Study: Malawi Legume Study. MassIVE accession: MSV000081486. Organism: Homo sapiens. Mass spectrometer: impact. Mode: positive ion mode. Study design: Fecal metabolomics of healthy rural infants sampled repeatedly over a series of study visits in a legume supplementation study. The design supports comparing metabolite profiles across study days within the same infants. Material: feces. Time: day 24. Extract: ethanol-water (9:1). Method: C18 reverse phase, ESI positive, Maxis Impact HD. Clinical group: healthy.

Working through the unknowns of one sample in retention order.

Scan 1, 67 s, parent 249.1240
232.0964	100	C13H14NO3+ (loss of NH3)
231.1144	48	C13H15N2O2+ (loss of H2O)
214.0863	36	C13H12NO2+ (loss of H2O + NH3)
249.1240	32	C13H17N2O3+ precursor
144.0842	17
233.0985	17
173.0839	13	C11H11NO+•
84.9592	12
168.0802	12	C12H10N+ (loss of CH7NO3)
158.0979	12
175.0609	11
172.0684	11
122.0813	10	C4H12NO3+
150.1021	10
Annotation: Likely formula C13H16N2O3 ([M+H]+, ion C13H17N2O3+).
Possible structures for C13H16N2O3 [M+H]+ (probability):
2-amino-3-[2-(2-hydroxyethyl)-1H-indol-3-yl]propanoic acid, NC(Cc1c(CCO)[nH]c2ccccc12)C(=O)O: 0.15
none of these: 0.85

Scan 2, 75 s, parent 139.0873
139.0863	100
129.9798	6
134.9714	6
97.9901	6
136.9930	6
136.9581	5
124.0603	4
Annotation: Best ion formula, uncertain: C7H11N2O+. This scan alone may not settle the call.

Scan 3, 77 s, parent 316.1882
149.0600	100	C9H9O2+
314.2055	22
230.1614	17
229.1574	16
215.1443	16	C15H19O+
152.0547	11
265.1980	11
238.1510	11
278.1320	10
216.1436	9
197.1263	9
215.1192	8
291.8843	8
120.0795	7	C6H11NNa+
Annotation: Best ion formula, uncertain: C17H27NNaO3+.
